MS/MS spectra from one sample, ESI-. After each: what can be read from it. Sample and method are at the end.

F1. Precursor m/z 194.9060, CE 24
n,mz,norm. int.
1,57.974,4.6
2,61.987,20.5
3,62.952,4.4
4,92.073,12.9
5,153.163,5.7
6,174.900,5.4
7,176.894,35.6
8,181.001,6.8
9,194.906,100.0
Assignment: Reads as inorganic or metal-containing ion. Estimated probability 0.80. Elutes at 487 s.

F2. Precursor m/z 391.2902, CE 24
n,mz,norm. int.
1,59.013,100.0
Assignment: Candidate ion formulas, none certain: C21H43O4S- (score 0.27, explains 56%). Elutes at 489 s.

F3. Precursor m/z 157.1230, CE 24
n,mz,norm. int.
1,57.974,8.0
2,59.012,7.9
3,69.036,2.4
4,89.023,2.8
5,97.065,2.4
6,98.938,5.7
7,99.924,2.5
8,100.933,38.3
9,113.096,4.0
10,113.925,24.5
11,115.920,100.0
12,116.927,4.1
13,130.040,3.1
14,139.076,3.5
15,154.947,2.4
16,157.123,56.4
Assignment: Best ion formula, uncertain: C9H17O2-. Much of the strong signal is not assigned to this ion. The spectrum may be mixed. Elutes at 489 s.

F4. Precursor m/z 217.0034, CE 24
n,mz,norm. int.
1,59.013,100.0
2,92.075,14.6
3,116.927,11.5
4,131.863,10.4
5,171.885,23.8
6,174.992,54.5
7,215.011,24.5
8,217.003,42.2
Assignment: Neutral losses: C2H2O to 174.992. Candidate ion formulas, none certain: C4H11O6P2- (score 0.22, explains 46%). Elutes at 490 s.

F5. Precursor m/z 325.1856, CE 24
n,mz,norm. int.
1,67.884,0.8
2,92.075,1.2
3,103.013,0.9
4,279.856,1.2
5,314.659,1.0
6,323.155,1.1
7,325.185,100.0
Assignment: Best ion formula, uncertain: C18H29O3S-. This scan alone may not settle the call. Elutes at 491 s.

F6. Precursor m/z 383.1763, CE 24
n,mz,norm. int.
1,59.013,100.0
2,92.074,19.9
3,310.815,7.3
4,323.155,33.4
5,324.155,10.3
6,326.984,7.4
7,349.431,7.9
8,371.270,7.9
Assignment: Neutral losses: C2H4O2 to 323.155. Candidate ion formulas, none certain: C25H23N2O2- (score 0.19, explains 55%). Elutes at 491 s.

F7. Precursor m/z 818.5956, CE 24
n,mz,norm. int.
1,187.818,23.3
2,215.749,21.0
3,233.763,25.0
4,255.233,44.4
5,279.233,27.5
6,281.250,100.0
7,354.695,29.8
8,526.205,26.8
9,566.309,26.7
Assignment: Best ion formula, uncertain: C44H85NO10P-. Estimated probability 0.51. Elutes at 491 s.
Assigned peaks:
- m/z 566.309 C26H49NO10P-
- m/z 281.250 C18H33O2-
- m/z 279.233 C18H31O2-
- m/z 255.233 C16H31O2-

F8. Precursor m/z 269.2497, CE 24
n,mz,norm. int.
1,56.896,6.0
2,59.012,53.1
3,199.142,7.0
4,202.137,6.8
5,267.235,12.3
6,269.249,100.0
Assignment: Best ion formula, uncertain: C17H33O2-. Estimated probability 0.75. The spectrum may be mixed. Elutes at 492 s.
Assigned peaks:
- m/z 269.249 C17H33O2- precursor
- m/z 59.012 C2H3O2-

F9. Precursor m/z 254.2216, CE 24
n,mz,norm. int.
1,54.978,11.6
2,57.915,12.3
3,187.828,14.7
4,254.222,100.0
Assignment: Best ion formula, uncertain: C16H29O2-. The selected precursor is its M+1 isotope peak. Elutes at 492 s.

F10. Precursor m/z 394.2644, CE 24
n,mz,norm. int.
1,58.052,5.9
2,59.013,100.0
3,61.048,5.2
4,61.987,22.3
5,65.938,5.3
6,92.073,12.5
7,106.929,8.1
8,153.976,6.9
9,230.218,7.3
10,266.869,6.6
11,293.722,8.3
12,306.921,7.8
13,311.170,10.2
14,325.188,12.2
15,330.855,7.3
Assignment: No annotation. Elutes at 493 s.

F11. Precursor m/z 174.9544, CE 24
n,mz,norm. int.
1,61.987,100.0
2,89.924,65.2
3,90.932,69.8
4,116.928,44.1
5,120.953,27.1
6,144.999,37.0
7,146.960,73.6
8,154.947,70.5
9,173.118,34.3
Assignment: Reads as inorganic or metal-containing ion. Estimated probability 0.80. Elutes at 494 s.

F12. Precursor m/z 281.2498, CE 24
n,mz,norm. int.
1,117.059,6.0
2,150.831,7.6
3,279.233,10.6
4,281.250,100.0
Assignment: Best ion formula, uncertain: C18H33O2-. This scan alone may not settle the call. Elutes at 494 s.

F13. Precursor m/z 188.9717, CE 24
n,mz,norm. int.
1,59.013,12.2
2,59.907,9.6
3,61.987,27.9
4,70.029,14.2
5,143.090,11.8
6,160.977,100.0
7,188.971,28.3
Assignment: Neutral losses: CO to 160.977. Elutes at 494 s.

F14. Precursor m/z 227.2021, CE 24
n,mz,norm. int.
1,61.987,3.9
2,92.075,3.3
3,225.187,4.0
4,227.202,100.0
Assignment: Ion formula C14H27O2-; adduct and structure open. This scan alone may not settle the call. Elutes at 495 s.

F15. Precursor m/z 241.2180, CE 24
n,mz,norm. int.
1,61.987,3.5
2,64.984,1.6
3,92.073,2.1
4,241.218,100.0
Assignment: Best ion formula, uncertain: C15H29O2-. This scan alone may not settle the call. Elutes at 495 s.

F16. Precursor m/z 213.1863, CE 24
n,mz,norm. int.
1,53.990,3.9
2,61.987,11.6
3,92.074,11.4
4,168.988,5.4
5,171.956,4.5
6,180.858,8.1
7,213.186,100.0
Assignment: Best ion formula, uncertain: C13H25O2-. This scan alone may not settle the call. Elutes at 496 s.

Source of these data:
Source: Homo sapiens
Instrument: Thermo Q Exactive Orbitrap
Preparation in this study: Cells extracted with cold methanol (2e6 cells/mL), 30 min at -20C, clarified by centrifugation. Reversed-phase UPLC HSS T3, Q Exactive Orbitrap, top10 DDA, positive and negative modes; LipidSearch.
Strain: K562
Material: cultured cells
Genotype: IFITM3 overexpression
This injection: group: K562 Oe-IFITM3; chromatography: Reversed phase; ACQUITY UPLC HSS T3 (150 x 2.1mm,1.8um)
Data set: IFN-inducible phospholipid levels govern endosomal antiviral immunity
